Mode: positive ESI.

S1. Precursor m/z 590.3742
590.373 (Intensität 1.000) <precursor>
572.210 (Intensität 0.020)
484.307 (Intensität 0.027)
440.285 (Intensität 0.084)
396.257 (Intensität 0.105) <C18H38NO8+>
352.232 (Intensität 0.152)
308.206 (Intensität 0.162) <C14H30NO6+>
264.180 (Intensität 0.171) <C12H26NO5+>
230.139 (Intensität 0.023)
220.154 (Intensität 0.201) <C10H22NO4+>
176.128 (Intensität 0.067) <C8H18NO3+>
132.102 (Intensität 0.017) <C6H14NO2+>
114.091 (Intensität 0.070) <C6H12NO+>
89.059 (Intensität 0.017) <C4H9O2+>
Interpretation: Tentative composition C26H56NO13+. (p = 0.53). It comes off at 3.3 min.
Ranked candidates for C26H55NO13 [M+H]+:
  6% OCCOCCOCCOCCOCCOCCNCCOCCOCCOCCOCCOCCOCCO
  5% NCCOCCOCCOCCOCCOCCOCCOCCOCCOCCOCCOCCOCCO
  89% not listed

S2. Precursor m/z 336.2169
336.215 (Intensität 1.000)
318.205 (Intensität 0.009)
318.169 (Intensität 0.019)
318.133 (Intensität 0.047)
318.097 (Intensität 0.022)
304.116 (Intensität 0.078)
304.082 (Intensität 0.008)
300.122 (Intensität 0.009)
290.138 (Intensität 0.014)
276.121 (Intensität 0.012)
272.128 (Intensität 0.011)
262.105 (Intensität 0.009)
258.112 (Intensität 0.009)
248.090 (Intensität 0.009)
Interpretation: Reads as calcium adduct ion (CaC13H34N3O4+). (p = 0.58). It comes off at 3.3 min.

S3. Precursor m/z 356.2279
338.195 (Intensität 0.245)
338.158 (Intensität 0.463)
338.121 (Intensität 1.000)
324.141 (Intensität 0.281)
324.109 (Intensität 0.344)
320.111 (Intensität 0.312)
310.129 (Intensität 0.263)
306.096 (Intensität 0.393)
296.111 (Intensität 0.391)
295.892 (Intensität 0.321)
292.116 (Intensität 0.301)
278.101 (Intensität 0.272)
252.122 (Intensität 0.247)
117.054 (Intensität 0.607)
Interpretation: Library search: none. No formula scored well. Fragments with one fitting formula: 117.054 C5H9O3+. It comes off at 3.4 min.

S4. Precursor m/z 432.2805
415.252 (Intensität 0.035)
371.226 (Intensität 0.021)
283.174 (Intensität 0.025)
221.138 (Intensität 0.025)
177.111 (Intensität 0.219) <C8H17O4+ (*CCOCCOCCOCCO)>
151.096 (Intensität 0.019)
133.085 (Intensität 1.000) <C6H13O3+ (*CCOCCOCCO)>
131.070 (Intensität 0.025)
130.085 (Intensität 0.024)
125.139 (Intensität 0.013)
107.070 (Intensität 0.078) <C4H11O3+ (*OCCOCCO)>
89.059 (Intensität 0.771) <C4H9O2+ (*CCOCCO)>
87.044 (Intensität 0.043) <C4H7O2+>
53.070 (Intensität 0.012)
Interpretation: Likely Nonaethylene glycol, OCCOCCOCCOCCOCCOCCOCCOCCOCCO (C18H38O10, [M+NH4]+). Likely class: Organooxygen compounds. (p = 0.87). It comes off at 3.4 min.
Ranked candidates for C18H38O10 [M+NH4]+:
  87% Nonaethylene glycol, OCCOCCOCCOCCOCCOCCOCCOCCOCCO
  13% not listed

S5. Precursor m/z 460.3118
415.253 (Intensität 0.097) <C18H39O10+ (C2H7N lost)>
413.872 (Intensität 0.050)
390.257 (Intensität 0.051)
264.892 (Intensität 0.053)
239.148 (Intensität 0.050) <C10H23O6+>
184.097 (Intensität 0.053) <C9H14NO3+>
177.111 (Intensität 0.314) <C8H17O4+>
152.849 (Intensität 0.053)
150.912 (Intensität 0.053)
134.089 (Intensität 0.098)
133.085 (Intensität 1.000) <C6H13O3+>
107.070 (Intensität 0.060) <C4H11O3+>
89.059 (Intensität 0.881) <C4H9O2+>
84.952 (Intensität 0.050)
Interpretation: Tentatively PEG-10EO, CCOCCOCCOCCOCCOCCOCCOCCOCCOCCO (C20H42O10, [M+NH4]+). Likely class: Organooxygen compounds. (p = 0.52). It comes off at 3.4 min.
Ranked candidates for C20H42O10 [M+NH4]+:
  52% PEG-10EO, CCOCCOCCOCCOCCOCCOCCOCCOCCOCCO
  48% not listed

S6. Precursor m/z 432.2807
415.252 (Intensität 0.033)
371.227 (Intensität 0.027)
283.175 (Intensität 0.021)
239.148 (Intensität 0.022)
221.137 (Intensität 0.028)
177.112 (Intensität 0.202) <C8H17O4+ (*CCOCCOCCOCCO)>
175.096 (Intensität 0.018)
151.096 (Intensität 0.027)
133.086 (Intensität 1.000) <C6H13O3+ (*CCOCCOCCO)>
131.070 (Intensität 0.019)
130.086 (Intensität 0.021)
107.070 (Intensität 0.064) <C4H11O3+ (*OCCOCCO)>
89.059 (Intensität 0.860) <C4H9O2+ (*CCOCCO)>
87.043 (Intensität 0.046) <C4H7O2+>
Interpretation: Likely Nonaethylene glycol, OCCOCCOCCOCCOCCOCCOCCOCCOCCO (C18H38O10, [M+NH4]+). (p = 0.88). It comes off at 3.5 min.
Ranked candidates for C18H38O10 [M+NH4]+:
  88% Nonaethylene glycol, OCCOCCOCCOCCOCCOCCOCCOCCOCCO
  12% not listed

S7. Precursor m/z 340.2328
340.237 (Intensität 0.454)
322.128 (Intensität 0.112)
308.207 (Intensität 0.307)
308.110 (Intensität 0.080)
297.145 (Intensität 0.080)
263.148 (Intensität 0.091) <C12H23O6+ (C3H11NO lost)>
250.129 (Intensität 0.137)
226.143 (Intensität 0.198) <C12H20NO3+>
208.119 (Intensität 0.195)
175.096 (Intensität 0.554) <C8H15O4+>
157.086 (Intensität 0.071) <C8H13O3+>
131.070 (Intensität 0.166) <C6H11O3+>
89.059 (Intensität 0.077) <C4H9O2+>
87.044 (Intensität 1.000) <C4H7O2+>
Interpretation: C15H34NO7+; most likely C15H30O7 as [M+NH4]+. No structure assigned. This scan alone may not settle the call. (p = 0.72). It comes off at 3.6 min.

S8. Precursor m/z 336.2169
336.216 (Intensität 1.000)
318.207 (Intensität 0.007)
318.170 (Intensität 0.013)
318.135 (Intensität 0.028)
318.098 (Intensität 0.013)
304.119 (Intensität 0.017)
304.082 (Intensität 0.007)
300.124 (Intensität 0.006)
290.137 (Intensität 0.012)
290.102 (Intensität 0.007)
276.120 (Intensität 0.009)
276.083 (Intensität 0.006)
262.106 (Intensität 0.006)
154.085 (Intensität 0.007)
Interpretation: Reads as calcium adduct ion (CaC13H34N3O4+). (p = 0.58). It comes off at 3.6 min.

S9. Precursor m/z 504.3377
429.190 (Intensität 0.057)
406.309 (Intensität 0.055)
397.923 (Intensität 0.055)
271.730 (Intensität 0.052)
266.769 (Intensität 0.054)
179.183 (Intensität 0.057)
177.111 (Intensität 0.227) <C8H17O4+>
167.955 (Intensität 0.080)
162.165 (Intensität 0.056)
133.085 (Intensität 1.000) <C6H13O3+>
103.054 (Intensität 0.053) <C8H7+>
89.059 (Intensität 0.769) <C4H9O2+>
87.044 (Intensität 0.053) <C4H7O2+>
75.077 (Intensität 0.054)
Interpretation: C22H50NO11+; most likely C22H46O11 as [M+NH4]+. No structure assigned. This scan alone may not settle the call. (p = 0.70). It comes off at 3.6 min.
Ranked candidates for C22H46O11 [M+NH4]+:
  27% OCCOCCOCCOCCOCCCCOCCOCCOCCOCCOCCO
  73% not listed

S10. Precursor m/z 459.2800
425.702 (Intensität 0.034)
415.179 (Intensität 0.030)
373.306 (Intensität 0.034)
323.313 (Intensität 0.031)
295.163 (Intensität 0.030)
279.804 (Intensität 0.031)
202.914 (Intensität 0.035)
177.111 (Intensität 0.114) <C8H17O4+ (*CCOCCOCCOCCO)>
133.085 (Intensität 0.765) <C6H13O3+ (*CCOCCOCCO)>
120.898 (Intensität 0.037)
117.848 (Intensität 0.035)
107.070 (Intensität 0.107) <C4H11O3+ (*OCCOCCO)>
89.059 (Intensität 1.000) <C4H9O2+ (*CCOCCO)>
87.044 (Intensität 0.078) <C4H7O2+>
Interpretation: Likely decaethylene glycol, OCCOCCOCCOCCOCCOCCOCCOCCOCCOCCO (C20H42O11, [M+H]+). Likely class: Organooxygen compounds. (p = 0.71). It comes off at 3.7 min.
Ranked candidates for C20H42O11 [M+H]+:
  71% decaethylene glycol, OCCOCCOCCOCCOCCOCCOCCOCCOCCOCCO
  29% not listed

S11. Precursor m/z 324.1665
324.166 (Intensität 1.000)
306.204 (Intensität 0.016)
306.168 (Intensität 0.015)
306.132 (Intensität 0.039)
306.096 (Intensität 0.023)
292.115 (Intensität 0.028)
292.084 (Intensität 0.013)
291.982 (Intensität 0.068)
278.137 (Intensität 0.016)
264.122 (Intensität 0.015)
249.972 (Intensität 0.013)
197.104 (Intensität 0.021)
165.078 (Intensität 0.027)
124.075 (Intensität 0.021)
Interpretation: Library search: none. No formula scored well. Fragments with one fitting formula: 124.075 C7H10NO+. It comes off at 3.8 min.

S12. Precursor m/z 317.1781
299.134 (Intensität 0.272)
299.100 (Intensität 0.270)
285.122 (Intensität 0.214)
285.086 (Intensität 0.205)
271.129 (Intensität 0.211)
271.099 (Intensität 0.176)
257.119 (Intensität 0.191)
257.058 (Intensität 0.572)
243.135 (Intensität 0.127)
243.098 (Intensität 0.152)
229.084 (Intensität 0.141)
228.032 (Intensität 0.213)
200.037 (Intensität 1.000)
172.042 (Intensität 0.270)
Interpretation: Reads as calcium adduct ion (CaC16H27N3O+). (p = 0.54). It comes off at 3.8 min.

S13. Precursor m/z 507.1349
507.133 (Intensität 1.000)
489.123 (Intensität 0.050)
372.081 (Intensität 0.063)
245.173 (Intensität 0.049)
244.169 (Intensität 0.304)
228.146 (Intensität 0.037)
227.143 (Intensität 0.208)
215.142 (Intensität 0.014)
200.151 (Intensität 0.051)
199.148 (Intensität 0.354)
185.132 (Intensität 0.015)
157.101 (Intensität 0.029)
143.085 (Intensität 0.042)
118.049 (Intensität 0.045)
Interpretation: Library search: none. No formula scored well. Precursor loses H2O to 489.123. Fragments with one fitting formula: 157.101 C12H13+, 143.085 C11H11+, 118.049 C4H8NO3+. It comes off at 4.0 min.

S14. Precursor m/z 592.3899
396.362 (Intensität 0.024)
395.853 (Intensität 0.040)
232.955 (Intensität 0.027)
221.138 (Intensität 0.028)
207.157 (Intensität 0.023)
183.027 (Intensität 0.027)
177.111 (Intensität 0.274) <C8H17O4+>
133.085 (Intensität 0.969) <C6H13O3+>
131.069 (Intensität 0.075) <C6H11O3+>
107.069 (Intensität 0.096) <C4H11O3+>
89.059 (Intensität 1.000) <C4H9O2+>
87.043 (Intensität 0.127) <C4H7O2+>
76.950 (Intensität 0.021)
66.913 (Intensität 0.023)
Interpretation: C26H58NO13+; most likely C26H54O13 as [M+NH4]+. No structure assigned. Likely class: Organooxygen compounds. (p = 0.76). It comes off at 4.0 min.
Ranked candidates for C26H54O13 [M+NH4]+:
  43% CCOCCOCCOCCOCCOCCOCCOCCOCCOCCOCCOCCOCCO
  5% OCCOCCOCCOCCOCCOCCCCOCCOCCOCCOCCOCCOCCO
  52% not listed

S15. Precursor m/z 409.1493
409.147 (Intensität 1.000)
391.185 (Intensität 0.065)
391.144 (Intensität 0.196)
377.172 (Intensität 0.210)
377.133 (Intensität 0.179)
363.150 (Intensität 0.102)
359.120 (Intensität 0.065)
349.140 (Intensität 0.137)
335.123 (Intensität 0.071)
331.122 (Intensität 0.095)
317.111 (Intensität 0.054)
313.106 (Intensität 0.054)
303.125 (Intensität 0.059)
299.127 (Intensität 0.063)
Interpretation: Tentative composition C20H25O9+. It comes off at 4.1 min.

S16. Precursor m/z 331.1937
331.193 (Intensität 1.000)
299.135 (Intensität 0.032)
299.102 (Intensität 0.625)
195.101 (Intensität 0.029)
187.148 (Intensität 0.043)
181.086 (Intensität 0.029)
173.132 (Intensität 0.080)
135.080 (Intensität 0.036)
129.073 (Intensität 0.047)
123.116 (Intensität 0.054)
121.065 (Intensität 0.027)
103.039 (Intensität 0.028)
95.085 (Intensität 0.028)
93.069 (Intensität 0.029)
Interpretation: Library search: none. No formula scored well. Fragments with one fitting formula: 173.132 C13H17+, 123.116 C9H15+. It comes off at 4.2 min.

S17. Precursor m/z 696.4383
221.138 (Intensität 0.017)
177.112 (Intensität 0.179) <C8H17O4+ (*CCOCCOCCOCCO)>
175.096 (Intensität 0.037)
151.096 (Intensität 0.031)
133.086 (Intensität 1.000) <C6H13O3+ (*CCOCCOCCO)>
131.070 (Intensität 0.083) <C6H11O3+>
130.086 (Intensität 0.038)
107.070 (Intensität 0.079) <C4H11O3+ (*OCCOCCO)>
89.059 (Intensität 0.969) <C4H9O2+ (*CCOCCO)>
87.044 (Intensität 0.159) <C4H7O2+>
Interpretation: Likely HO-PEG15-OH, OCCOCCOCCOCCOCCOCCOCCOCCOCCOCCOCCOCCOCCOCCOCCO (C30H62O16, [M+NH4]+). Likely class: Organooxygen compounds. (p = 0.89). It comes off at 4.4 min.
Ranked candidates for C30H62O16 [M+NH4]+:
  89% HO-PEG15-OH, OCCOCCOCCOCCOCCOCCOCCOCCOCCOCCOCCOCCOCCOCCOCCO
  11% not listed

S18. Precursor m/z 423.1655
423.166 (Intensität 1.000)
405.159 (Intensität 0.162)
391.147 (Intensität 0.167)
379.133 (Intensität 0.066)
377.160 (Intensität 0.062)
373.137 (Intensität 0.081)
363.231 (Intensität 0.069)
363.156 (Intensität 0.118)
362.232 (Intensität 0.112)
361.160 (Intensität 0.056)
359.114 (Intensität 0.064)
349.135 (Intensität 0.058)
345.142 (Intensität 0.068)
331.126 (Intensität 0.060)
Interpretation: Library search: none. No formula scored well. It comes off at 4.5 min.

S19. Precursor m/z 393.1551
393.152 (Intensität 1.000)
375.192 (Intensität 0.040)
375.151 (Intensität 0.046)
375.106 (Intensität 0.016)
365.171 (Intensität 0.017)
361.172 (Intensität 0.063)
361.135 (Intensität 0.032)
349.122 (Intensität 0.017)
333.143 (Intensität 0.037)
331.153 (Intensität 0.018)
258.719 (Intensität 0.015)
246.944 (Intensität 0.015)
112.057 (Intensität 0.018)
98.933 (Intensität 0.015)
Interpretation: The ion is C20H25O8+. This scan alone may not settle the call. It comes off at 4.5 min.

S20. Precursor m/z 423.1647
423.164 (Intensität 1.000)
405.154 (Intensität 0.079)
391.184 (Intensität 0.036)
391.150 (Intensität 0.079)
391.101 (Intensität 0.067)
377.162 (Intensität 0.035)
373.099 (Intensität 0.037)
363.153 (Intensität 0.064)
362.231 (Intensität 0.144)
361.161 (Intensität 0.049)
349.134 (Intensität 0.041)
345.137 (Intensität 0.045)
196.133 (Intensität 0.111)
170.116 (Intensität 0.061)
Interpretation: Tentative composition C21H27O9+. This scan alone may not settle the call. It comes off at 4.7 min.

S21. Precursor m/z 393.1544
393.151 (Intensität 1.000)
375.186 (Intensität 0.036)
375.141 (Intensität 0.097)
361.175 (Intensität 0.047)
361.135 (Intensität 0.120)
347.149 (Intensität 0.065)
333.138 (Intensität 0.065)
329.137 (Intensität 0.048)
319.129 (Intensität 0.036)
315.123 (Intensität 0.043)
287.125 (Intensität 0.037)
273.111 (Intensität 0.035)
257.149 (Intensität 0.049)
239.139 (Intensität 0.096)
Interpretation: The ion is C20H25O8+. This scan alone may not settle the call. It comes off at 4.7 min.

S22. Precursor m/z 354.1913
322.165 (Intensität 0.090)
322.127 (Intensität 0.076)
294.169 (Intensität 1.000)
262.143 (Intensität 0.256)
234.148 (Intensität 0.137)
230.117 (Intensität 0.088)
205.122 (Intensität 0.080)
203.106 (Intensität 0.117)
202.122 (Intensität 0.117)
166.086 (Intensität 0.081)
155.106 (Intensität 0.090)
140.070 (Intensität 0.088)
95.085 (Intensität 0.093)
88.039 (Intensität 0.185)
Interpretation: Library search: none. Candidate ion formulas, none certain: C18H28NO6+ (score 0.63, explains 80%). Under C18H28NO6+: assigned ions: 294.169 C16H24NO4+, 262.143 C15H20NO3+, 234.148 C14H20NO2+, 205.122 C13H17O2+, 203.106 C13H15O2+, 202.122 C13H16NO+, 166.086 C9H12NO2+, 155.106 C9H15O2+, 95.085 C7H11+. Precursor loses C2H4O2 to 294.169. It comes off at 4.9 min.

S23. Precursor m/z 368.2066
368.207 (Intensität 0.607) <precursor>
350.159 (Intensität 0.108)
336.179 (Intensität 0.067) <C18H26NO5+ (CH4O lost)>
336.143 (Intensität 0.206)
336.107 (Intensität 0.080)
318.133 (Intensität 0.062)
308.184 (Intensität 1.000) <C17H26NO4+ (C2H4O2 lost)>
308.150 (Intensität 0.081)
304.117 (Intensität 0.092)
294.133 (Intensität 0.066) <C15H20NO5+ (C4H10O lost)>
276.158 (Intensität 0.055) <C16H22NO3+ (C3H8O3 lost)>
276.122 (Intensität 0.047)
155.106 (Intensität 0.047) <C9H15O2+>
102.055 (Intensität 0.086) <C4H8NO2+>
Interpretation: C19H30NO6+; most likely C19H29NO6 as [M+H]+. No structure assigned. (p = 0.84). It comes off at 5.0 min.

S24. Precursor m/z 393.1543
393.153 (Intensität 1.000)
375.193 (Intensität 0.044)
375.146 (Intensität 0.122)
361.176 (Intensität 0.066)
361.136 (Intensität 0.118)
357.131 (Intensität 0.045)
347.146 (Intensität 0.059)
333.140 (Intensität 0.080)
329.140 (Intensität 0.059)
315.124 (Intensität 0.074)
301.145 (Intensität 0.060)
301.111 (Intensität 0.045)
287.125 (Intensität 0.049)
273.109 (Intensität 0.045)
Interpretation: The ion is C20H25O8+. This scan alone may not settle the call. It comes off at 5.0 min.

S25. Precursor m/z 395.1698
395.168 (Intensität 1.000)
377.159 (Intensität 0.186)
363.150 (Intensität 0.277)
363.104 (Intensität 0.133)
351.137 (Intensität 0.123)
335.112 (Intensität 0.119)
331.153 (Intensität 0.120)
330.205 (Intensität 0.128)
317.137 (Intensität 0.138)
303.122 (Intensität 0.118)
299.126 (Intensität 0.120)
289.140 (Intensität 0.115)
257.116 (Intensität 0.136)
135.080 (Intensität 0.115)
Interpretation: Tentative composition C20H27O8+. It comes off at 5.1 min.

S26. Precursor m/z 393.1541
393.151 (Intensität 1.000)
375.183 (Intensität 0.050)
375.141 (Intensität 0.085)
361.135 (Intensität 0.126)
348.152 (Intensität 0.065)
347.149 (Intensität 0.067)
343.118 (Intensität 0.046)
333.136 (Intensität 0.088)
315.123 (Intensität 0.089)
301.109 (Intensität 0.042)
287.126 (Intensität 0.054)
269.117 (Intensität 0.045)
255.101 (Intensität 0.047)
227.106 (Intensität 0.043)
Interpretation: Tentative composition C20H25O8+. It comes off at 5.2 min.

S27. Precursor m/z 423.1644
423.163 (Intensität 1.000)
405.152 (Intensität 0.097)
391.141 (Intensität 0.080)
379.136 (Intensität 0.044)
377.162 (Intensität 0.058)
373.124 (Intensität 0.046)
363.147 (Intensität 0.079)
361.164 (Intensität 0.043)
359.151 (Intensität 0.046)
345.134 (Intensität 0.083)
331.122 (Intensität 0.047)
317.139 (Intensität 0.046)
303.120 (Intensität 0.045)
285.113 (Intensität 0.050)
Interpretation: Tentative composition C21H27O9+. This scan alone may not settle the call. It comes off at 5.2 min.

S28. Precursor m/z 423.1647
423.163 (Intensität 1.000) <precursor>
405.153 (Intensität 0.107) <C21H25O8+ (H2O lost)>
391.142 (Intensität 0.132)
377.158 (Intensität 0.043) <C20H25O7+ (CH2O2 lost)>
373.128 (Intensität 0.048)
363.146 (Intensität 0.064)
349.129 (Intensität 0.054)
345.131 (Intensität 0.071) <C19H21O6+ (C2H6O3 lost)>
331.118 (Intensität 0.054)
327.121 (Intensität 0.060) <C19H19O5+ (C2H8O4 lost)>
317.137 (Intensität 0.050) <C18H21O5+>
303.122 (Intensität 0.048) <C17H19O5+>
299.126 (Intensität 0.058) <C18H19O4+>
285.113 (Intensität 0.052)
Interpretation: Tentative composition C21H27O9+. (p = 0.65). It comes off at 5.2 min.

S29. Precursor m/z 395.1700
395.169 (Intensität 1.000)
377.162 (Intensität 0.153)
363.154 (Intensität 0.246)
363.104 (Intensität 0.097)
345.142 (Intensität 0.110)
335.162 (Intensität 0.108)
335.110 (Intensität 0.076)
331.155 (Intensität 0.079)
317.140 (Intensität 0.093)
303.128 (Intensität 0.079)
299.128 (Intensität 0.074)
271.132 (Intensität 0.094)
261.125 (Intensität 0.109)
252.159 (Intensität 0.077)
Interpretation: The ion is C20H27O8+. This scan alone may not settle the call. It comes off at 5.3 min.

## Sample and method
Source given for the study: environmental samples
Acquired on: LTQ Orbitrap Elite
Study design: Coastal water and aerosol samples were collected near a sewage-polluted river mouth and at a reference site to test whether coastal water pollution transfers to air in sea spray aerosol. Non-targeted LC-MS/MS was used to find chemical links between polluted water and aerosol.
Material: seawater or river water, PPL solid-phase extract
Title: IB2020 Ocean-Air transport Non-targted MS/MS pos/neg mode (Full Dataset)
